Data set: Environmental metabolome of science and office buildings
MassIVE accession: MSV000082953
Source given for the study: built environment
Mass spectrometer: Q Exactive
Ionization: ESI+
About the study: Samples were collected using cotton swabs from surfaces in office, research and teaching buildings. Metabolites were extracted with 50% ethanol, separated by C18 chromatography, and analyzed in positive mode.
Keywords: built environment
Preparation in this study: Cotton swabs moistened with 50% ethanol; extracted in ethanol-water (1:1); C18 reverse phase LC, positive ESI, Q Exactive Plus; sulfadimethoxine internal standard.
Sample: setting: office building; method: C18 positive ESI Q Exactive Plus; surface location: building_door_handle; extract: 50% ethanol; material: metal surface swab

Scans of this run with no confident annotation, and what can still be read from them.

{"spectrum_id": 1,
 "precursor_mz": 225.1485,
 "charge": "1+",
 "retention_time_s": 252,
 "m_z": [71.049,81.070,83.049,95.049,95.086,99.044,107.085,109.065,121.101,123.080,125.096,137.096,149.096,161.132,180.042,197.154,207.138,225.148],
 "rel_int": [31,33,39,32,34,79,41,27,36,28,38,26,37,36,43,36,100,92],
 "label": ["C4H7O+","C6H9+","C5H7O+","C6H7O+","C7H11+","C5H7O2+","C8H11+","C7H9O+","C9H13+","C8H11O+","C8H13O+","C9H13O+ (C4H8O2 lost)","C10H13O+ (C3H8O2 lost)","C12H17+ (CH2O2 + H2O lost)","","C12H21O2+ (CO lost)","C13H19O2+ (H2O lost)","C13H21O3+ precursor"]}
Annotation: Ion C13H21O3+, likely [M+H]+ of C13H20O3; structure open. (p = 0.86)

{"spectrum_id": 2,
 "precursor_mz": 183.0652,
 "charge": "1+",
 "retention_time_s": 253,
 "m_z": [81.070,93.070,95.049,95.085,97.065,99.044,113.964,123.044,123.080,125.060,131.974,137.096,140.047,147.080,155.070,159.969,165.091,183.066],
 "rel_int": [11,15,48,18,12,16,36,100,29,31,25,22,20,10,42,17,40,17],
 "label": ["C6H9+","C7H9+ (C2H2O4 lost)","C6H7O+ (C3H4O3 lost)","C7H11+ (C2O4 lost)","C6H9O+ (C3H2O3 lost)","C5H7O2+ (C4H4O2 lost)","","C7H7O2+ (C2H4O2 lost)","","C7H9O2+ (C2H2O2 lost)","","","C7H8O3+•","","C8H11O3+ (CO lost)","","","C9H11O4+ precursor"]}
Annotation: [M+H]+ of C9H10O4; a weak lead is Syringaldehyde, COc1cc(C=O)cc(OC)c1O or something close to it. (p = 0.55).
Possible structures for C9H10O4 [M+H]+ (probability): Syringaldehyde, COc1cc(C=O)cc(OC)c1O, p=0.34; 4-Hydroxy-2,6-dimethoxybenzaldehyde, COc1cc(O)cc(OC)c1C=O, p=0.03; none of these, p=0.63

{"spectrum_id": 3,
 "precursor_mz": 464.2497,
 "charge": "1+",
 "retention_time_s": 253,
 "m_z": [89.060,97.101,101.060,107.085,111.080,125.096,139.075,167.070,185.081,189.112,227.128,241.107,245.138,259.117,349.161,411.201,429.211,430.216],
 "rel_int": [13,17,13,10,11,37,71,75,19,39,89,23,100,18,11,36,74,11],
 "label": ["C4H9O2+","C7H13+","C5H9O2+","C8H11+","C7H11O+","C8H13O+","C8H11O2+","C9H11O3+","C9H13O4+","C9H17O4+","C12H19O4+","C12H17O5+","C12H21O5+","C12H19O6+","","C21H31O8+ (2 H2O + NH3 lost)","C21H33O9+ (H2O + NH3 lost)",""]}
Annotation: Best ion formula, uncertain: C21H38NO10+.

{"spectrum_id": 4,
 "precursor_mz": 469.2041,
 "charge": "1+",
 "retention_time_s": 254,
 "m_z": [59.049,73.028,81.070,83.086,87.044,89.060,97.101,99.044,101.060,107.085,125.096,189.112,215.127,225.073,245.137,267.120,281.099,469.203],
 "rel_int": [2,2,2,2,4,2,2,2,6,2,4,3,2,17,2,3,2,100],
 "label": ["C3H7O+","C3H5O2+","C6H9+","C6H11+","C4H7O2+","C4H9O2+","C7H13+","C5H7O2+","C5H9O2+","C8H11+","C8H13O+","C9H17O4+","C11H19O4+","C9H14NaO5+","","C12H20NaO5+","C12H18NaO6+","C21H34NaO10+ precursor"]}
Annotation: Best ion formula, uncertain: C21H34NaO10+.

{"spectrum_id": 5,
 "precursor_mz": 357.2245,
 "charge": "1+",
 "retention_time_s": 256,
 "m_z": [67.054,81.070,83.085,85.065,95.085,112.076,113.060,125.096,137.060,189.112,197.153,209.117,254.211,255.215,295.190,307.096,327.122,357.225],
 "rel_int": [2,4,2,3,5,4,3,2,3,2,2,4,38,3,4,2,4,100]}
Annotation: Low-mass fragments fit 137.060 C8H9O2+, 125.096 C8H13O+, 113.060 C6H9O2+, 112.076 C6H10NO+, 95.085 C7H11+, 85.065 C5H9O+, 83.085 C6H11+, 81.070 C6H9+, 67.054 C5H7+. No formula scored well. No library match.

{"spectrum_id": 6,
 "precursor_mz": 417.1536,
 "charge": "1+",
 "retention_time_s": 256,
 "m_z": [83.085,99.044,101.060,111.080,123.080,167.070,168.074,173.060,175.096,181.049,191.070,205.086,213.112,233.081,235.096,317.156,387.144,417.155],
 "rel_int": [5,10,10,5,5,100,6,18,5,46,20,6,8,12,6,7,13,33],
 "label": ["C6H11+","C5H7O2+","C5H9O2+","C7H11O+","C8H11O+","C9H11O3+","","C11H9O2+","C8H15O4+","C9H9O4+","C11H11O3+","C12H13O3+","C11H17O4+","C13H13O4+","C13H15O4+","","C21H23O7+ (CH2O lost)","C22H25O8+ precursor"]}
Annotation: Best ion formula, uncertain: C22H25O8+. Another ion of the same compound would help confirm this. (p = 0.88)

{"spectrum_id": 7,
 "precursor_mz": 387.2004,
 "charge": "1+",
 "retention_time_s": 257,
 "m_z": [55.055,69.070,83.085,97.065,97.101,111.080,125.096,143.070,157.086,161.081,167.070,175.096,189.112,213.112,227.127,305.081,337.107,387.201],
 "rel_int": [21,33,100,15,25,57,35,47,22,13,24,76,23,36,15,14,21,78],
 "label": ["C4H7+","C5H9+","C6H11+","C6H9O+","C7H13+","C7H11O+","C8H13O+","C7H11O3+","C8H13O3+","C7H13O4+","C9H11O3+","C8H15O4+","C9H17O4+","C11H17O4+","C12H19O4+","","","C19H31O8+ precursor"]}
Annotation: Best ion formula, uncertain: C19H31O8+. (p = 0.88)

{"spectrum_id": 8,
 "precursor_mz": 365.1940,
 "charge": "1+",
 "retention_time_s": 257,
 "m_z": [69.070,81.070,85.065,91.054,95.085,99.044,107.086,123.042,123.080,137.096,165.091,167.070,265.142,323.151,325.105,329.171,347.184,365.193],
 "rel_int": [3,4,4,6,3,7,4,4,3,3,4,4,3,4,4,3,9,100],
 "label": ["C5H9+","C6H9+","C5H9O+","C7H7+","C7H11+","C5H7O2+","C8H11+","C5H8NaO2+","C8H11O+","C9H13O+","C10H13O2+","C9H11O3+","C13H22NaO4+","","","","","C18H30NaO6+ precursor"]}
Annotation: Best ion formula, uncertain: C18H30NaO6+. A better scan would help confirm this. (p = 0.71)

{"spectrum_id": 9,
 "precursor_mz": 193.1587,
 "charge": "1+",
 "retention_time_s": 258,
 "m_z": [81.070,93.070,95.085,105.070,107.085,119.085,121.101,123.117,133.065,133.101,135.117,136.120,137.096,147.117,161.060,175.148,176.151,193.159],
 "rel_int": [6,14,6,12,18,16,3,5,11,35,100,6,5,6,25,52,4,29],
 "label": ["C6H9+","C7H9+","C7H11+ (C6H10O lost)","C8H9+ (C5H12O lost)","C8H11+ (C5H10O lost)","C9H11+ (C4H10O lost)","","C9H15+ (C4H6O lost)","","C10H13+ (C3H8O lost)","C10H15+ (C3H6O lost)","","C9H13O+ (C4H8 lost)","C11H15+ (C2H6O lost)","","C13H19+ (H2O lost)","","C13H21O+ precursor"]}
Annotation: Ion C13H21O+, likely [M+H]+ of C13H20O; structure open. (p = 0.80).
Possible structures for C13H20O [M+H]+ (probability): Ionone, CC(=O)C=CC1C(C)=CCCC1(C)C, p=0.05; 1-(3-methyl-6-prop-1-en-2-ylcyclohex-2-en-1-yl)propan-2-one, C=C(C)C1CCC(C)=CC1CC(C)=O, p=0.05; pseudoionone, CC(=O)C=CC=C(C)CCC=C(C)C, p=0.04; none of these, p=0.86

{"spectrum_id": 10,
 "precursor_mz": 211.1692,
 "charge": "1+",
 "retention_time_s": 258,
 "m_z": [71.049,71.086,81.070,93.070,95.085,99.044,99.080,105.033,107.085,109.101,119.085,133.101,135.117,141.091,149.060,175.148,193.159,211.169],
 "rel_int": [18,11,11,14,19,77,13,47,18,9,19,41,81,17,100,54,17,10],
 "label": ["C4H7O+","C5H11+","C6H9+","C7H9+","C7H11+","C5H7O2+","C6H11O+","","C8H11+","C8H13+","","C10H13+ (C3H10O2 lost)","C10H15+ (C3H8O2 lost)","C8H13O2+ (C5H10 lost)","","C13H19+ (2 H2O lost)","C13H21O+ (H2O lost)","C13H23O2+ precursor"]}
Annotation: Ion C13H23O2+, likely [M+H]+ of C13H22O2; structure open. (p = 0.99)

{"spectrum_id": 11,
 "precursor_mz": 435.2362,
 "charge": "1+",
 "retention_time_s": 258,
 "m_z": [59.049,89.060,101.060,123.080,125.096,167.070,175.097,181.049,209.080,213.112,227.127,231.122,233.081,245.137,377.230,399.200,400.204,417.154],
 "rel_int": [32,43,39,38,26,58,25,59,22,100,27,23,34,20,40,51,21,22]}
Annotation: Tentative formulas, best first: C24H35O7+, score 0.54. Top candidate: [M+H]+ of C24H34O7. Under C24H35O7+: peaks explained: 245.137 C12H21O5+, 233.081 C13H13O4+, 231.122 C11H19O5+, 227.127 C12H19O4+, 213.112 C11H17O4+, 209.080 C11H13O4+, 181.049 C9H9O4+, 175.097 C8H15O4+, 167.070 C9H11O3+, 125.096 C8H13O+, 123.080 C8H11O+, 101.060 C5H9O2+, 59.049 C3H7O+. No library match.

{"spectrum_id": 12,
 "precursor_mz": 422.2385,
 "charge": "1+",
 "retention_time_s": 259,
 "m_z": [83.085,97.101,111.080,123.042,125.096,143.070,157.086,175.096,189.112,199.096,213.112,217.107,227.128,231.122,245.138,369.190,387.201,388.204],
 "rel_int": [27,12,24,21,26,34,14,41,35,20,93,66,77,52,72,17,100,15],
 "label": ["C6H11+","C7H13+","C7H11O+","","C8H13O+","C7H11O3+","C8H13O3+","C8H15O4+","C9H17O4+","C10H15O4+","C11H17O4+","C10H17O5+","C12H19O4+","C11H19O5+","C12H21O5+","C19H29O7+ (2 H2O + NH3 lost)","C19H31O8+ (H2O + NH3 lost)",""]}
Annotation: Best ion formula, uncertain: C19H36NO9+.

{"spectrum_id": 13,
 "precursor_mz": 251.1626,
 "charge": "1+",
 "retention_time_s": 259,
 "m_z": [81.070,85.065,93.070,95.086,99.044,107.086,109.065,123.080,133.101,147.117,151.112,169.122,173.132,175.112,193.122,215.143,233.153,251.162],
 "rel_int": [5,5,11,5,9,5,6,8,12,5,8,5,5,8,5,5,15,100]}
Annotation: Losses from the precursor: H2O to 233.153. Low-mass fragments fit 173.132 C13H17+, 169.122 C10H17O2+, 151.112 C10H15O+, 147.117 C11H15+, 133.101 C10H13+, 123.080 C8H11O+, 109.065 C7H9O+, 107.086 C8H11+, 99.044 C5H7O2+, 95.086 C7H11+, 93.070 C7H9+, 85.065 C5H9O+, 81.070 C6H9+. No formula scored well. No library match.

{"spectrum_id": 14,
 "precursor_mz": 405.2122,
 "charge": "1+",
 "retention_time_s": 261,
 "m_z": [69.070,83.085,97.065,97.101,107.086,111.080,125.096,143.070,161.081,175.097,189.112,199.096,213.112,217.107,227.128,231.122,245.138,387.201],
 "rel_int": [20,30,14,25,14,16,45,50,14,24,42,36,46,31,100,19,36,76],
 "label": ["C5H9+","C6H11+","C6H9O+","C7H13+","C8H11+","C7H11O+","C8H13O+","C7H11O3+","C7H13O4+","C8H15O4+","C9H17O4+","C10H15O4+","C11H17O4+","C10H17O5+","C12H19O4+","C11H19O5+","C12H21O5+","C19H31O8+ (H2O lost)"]}
Annotation: Best ion formula, uncertain: C19H33O9+.

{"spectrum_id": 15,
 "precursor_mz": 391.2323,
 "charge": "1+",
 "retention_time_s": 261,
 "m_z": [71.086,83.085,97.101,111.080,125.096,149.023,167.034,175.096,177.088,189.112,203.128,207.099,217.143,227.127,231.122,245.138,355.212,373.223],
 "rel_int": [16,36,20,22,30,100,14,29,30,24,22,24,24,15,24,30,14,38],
 "label": ["C5H11+","C6H11+","C7H13+","C7H11O+","C8H13O+","C8H5O3+","C8H7O4+","C8H15O4+","","C9H17O4+","C10H19O4+","","C11H21O4+","C12H19O4+","C11H19O5+","C12H21O5+","C19H31O6+ (2 H2O lost)",""]}
Annotation: Best ion formula, uncertain: C19H35O8+.

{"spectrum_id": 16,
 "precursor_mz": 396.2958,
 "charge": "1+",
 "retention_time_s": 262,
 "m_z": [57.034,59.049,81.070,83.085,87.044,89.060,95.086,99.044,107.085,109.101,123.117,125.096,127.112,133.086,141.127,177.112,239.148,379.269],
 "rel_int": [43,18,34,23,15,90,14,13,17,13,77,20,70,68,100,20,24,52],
 "label": ["C3H5O+","C3H7O+","C6H9+","C6H11+","C4H7O2+","C4H9O2+","C7H11+","C5H7O2+","C8H11+","C8H13+","C9H15+","C8H13O+","C8H15O+","C6H13O3+","C9H17O+","C8H17O4+","C10H23O6+","C19H39O7+ (NH3 lost)"]}
Annotation: Best ion formula, uncertain: C19H42NO7+. Another ion of the same compound would help confirm this. (p = 0.56)

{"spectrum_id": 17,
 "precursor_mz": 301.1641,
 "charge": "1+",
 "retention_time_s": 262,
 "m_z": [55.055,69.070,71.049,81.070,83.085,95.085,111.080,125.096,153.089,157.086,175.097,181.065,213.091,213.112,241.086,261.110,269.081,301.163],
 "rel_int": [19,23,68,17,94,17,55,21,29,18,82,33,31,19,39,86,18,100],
 "label": ["C4H7+","C5H9+","C4H7O+","C6H9+","C6H11+","C7H11+","C7H11O+","C8H13O+","","C8H13O3+","C8H15O4+","","C14H13O2+ (CH12O4 lost)","C11H17O4+ (C4H8O2 lost)","","","","C15H25O6+ precursor"]}
Annotation: Ion C15H25O6+, likely [M+H]+ of C15H24O6; structure open. A better scan would help confirm this. (p = 0.75)

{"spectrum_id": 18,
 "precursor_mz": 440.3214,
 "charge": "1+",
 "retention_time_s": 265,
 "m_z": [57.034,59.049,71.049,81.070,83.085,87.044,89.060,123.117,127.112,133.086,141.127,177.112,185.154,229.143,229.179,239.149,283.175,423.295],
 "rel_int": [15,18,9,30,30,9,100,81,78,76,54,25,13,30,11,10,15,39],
 "label": ["C3H5O+","C3H7O+","C4H7O+","C6H9+","C6H11+","C4H7O2+","C4H9O2+","C9H15+","C8H15O+","C6H13O3+","C9H17O+","C8H17O4+","C11H21O2+","C12H21O4+","","C10H23O6+","C12H27O7+","C21H43O8+ (NH3 lost)"]}
Annotation: Best ion formula, uncertain: C21H46NO8+. (p = 0.70)

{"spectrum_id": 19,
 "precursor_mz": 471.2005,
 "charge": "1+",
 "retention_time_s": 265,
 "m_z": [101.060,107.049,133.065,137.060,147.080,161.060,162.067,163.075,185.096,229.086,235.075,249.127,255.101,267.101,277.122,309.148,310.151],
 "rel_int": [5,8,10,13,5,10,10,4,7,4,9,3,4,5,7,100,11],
 "label": ["C5H9O2+","C7H7O+","C9H9O+","C8H9O2+","C10H11O+","C10H9O2+","C10H10O2+•","C10H11O2+","C13H13O+","","C16H11O2+","","C16H15O3+","C17H15O3+","C19H17O2+","C20H21O3+",""]}
Annotation: Best ion formula, uncertain: C26H31O8+. (p = 0.75)

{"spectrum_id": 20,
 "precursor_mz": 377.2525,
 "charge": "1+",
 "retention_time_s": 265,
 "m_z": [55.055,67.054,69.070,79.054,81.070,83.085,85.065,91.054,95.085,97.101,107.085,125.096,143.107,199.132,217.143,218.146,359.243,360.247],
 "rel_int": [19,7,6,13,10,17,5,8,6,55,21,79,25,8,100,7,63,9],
 "label": ["C4H7+","C5H7+","C5H9+","C6H7+","C6H9+","C6H11+","C5H9O+","C7H7+","C7H11+","C7H13+","C8H11+","C8H13O+","C8H15O2+","C11H19O3+","C11H21O4+","","C19H35O6+ (H2O lost)",""]}
Annotation: Best ion formula, uncertain: C19H37O7+.

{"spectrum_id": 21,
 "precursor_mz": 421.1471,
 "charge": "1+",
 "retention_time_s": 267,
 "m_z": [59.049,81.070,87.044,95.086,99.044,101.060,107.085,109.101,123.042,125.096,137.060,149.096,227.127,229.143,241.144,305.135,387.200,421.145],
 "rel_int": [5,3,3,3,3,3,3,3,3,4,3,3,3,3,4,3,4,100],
 "label": ["C3H7O+","C6H9+","C4H7O2+","C7H11+","C5H7O2+","C5H9O2+","C8H11+","C8H13+","C5H8NaO2+","C8H13O+","C8H9O2+","C10H13O+","C12H19O4+","C12H21O4+","C13H21O4+","C15H22NaO5+","","C19H26NaO9+ precursor"]}
Annotation: Best ion formula, uncertain: C19H26NaO9+. A better scan would help confirm this. (p = 0.88)

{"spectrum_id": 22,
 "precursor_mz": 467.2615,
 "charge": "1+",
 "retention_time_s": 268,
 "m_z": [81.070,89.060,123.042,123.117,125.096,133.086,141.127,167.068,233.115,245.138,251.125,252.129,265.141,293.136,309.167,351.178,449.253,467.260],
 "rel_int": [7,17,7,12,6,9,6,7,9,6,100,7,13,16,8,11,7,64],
 "label": ["C6H9+","C4H9O2+","C5H8NaO2+","C9H15+","C8H13O+","C6H13O3+","C9H17O+","C7H12NaO3+","C12H18NaO3+","C12H21O5+","C12H20NaO4+","","C13H22NaO4+","C14H22NaO5+","C15H26NaO5+","C17H28NaO6+","","C23H40NaO8+ precursor"]}
Annotation: Ion C23H40NaO8+, likely [M+Na]+ of C23H40O8; structure open. A better scan would help confirm this. (p = 0.85)

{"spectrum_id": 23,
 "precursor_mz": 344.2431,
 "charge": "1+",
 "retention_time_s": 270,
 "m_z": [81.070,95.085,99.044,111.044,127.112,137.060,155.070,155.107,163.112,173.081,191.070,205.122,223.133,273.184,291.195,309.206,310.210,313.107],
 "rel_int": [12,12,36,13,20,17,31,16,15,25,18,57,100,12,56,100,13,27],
 "label": ["C6H9+","C7H11+","C5H7O2+","C6H7O2+","C8H15O+","C8H9O2+","C8H11O3+","C9H15O2+","C11H15O+","C8H13O4+","","","","C18H25O2+ (H9NO3 lost)","C18H27O3+ (2 H2O + NH3 lost)","C18H29O4+ (H2O + NH3 lost)","",""]}
Annotation: Ion C18H34NO5+, likely [M+NH4]+ of C18H30O5; structure open. (p = 0.90)

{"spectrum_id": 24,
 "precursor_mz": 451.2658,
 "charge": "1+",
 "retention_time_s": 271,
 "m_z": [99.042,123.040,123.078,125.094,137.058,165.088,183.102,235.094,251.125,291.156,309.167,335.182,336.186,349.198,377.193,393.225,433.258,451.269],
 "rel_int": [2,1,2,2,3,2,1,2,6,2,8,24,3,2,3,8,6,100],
 "label": ["C3H8NaO2+","","C6H12NaO+","C6H14NaO+","C6H10NaO2+","C8H14NaO2+","C10H15O3+","C11H16NaO4+","C12H20NaO4+","C15H24NaO4+","C15H26NaO5+","C17H28NaO5+","","C18H30NaO5+","C19H30NaO6+ (C4H10O lost)","C20H34NaO6+ (C3H6O lost)","","C23H40NaO7+ precursor"]}
Annotation: Best ion formula, uncertain: C23H40NaO7+. A better scan would help confirm this. (p = 0.73)

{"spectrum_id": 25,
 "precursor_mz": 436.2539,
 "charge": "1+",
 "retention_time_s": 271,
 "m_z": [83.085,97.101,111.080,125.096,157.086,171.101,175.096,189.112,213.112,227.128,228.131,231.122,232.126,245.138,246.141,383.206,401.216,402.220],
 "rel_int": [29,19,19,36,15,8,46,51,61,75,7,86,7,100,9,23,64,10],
 "label": ["C6H11+","C7H13+","C7H11O+","C8H13O+","C8H13O3+","C9H15O3+","C8H15O4+","C9H17O4+","C11H17O4+","C12H19O4+","","C11H19O5+","","C12H21O5+","","C20H31O7+ (2 H2O + NH3 lost)","C20H33O8+ (H2O + NH3 lost)",""]}
Annotation: Best ion formula, uncertain: C20H38NO9+.
